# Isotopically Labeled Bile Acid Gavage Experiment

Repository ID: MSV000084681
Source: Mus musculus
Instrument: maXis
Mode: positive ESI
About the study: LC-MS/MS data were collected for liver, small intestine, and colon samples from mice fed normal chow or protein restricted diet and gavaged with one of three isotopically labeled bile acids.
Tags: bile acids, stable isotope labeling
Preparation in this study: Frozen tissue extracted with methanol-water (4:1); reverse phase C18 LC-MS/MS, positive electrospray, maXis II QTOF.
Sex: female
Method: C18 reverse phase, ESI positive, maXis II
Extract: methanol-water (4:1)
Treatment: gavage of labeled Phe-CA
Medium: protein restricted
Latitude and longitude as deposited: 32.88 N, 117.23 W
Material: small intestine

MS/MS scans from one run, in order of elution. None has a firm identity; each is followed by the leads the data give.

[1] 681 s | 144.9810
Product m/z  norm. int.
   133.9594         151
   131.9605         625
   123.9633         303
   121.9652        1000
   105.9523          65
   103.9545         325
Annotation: Likely inorganic or metal-containing ion.

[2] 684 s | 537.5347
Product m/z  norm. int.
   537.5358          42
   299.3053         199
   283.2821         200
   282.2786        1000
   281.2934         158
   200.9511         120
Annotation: [M+H]+ of C34H68N2O2; a weak lead is N-[2-(hexadecanoylamino)ethyl]hexadecanamide, CCCCCCCCCCCCCCCC(=O)NCCNC(=O)CCCCCCCCCCCCCCC or something close to it. Class: Fatty Acyls. This scan alone may not settle the call.
Peak assignments: 537.5358 precursor; 299.3053 C18H39N2O+; 282.2786 C18H36NO+; 281.2934 C18H37N2+
Chance of each structure for C34H68N2O2 [M+H]+: N-[2-(hexadecanoylamino)ethyl]hexadecanamide, CCCCCCCCCCCCCCCC(=O)NCCNC(=O)CCCCCCCCCCCCCCC: 66%; not listed: 34%

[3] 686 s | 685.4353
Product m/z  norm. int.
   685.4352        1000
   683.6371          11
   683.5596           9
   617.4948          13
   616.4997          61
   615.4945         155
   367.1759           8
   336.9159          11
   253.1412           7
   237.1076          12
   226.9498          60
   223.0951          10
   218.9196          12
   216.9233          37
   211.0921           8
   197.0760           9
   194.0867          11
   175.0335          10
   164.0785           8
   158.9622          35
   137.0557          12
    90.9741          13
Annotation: Ion formula probably C42H63NaO4P+. This ion alone may not settle the call.
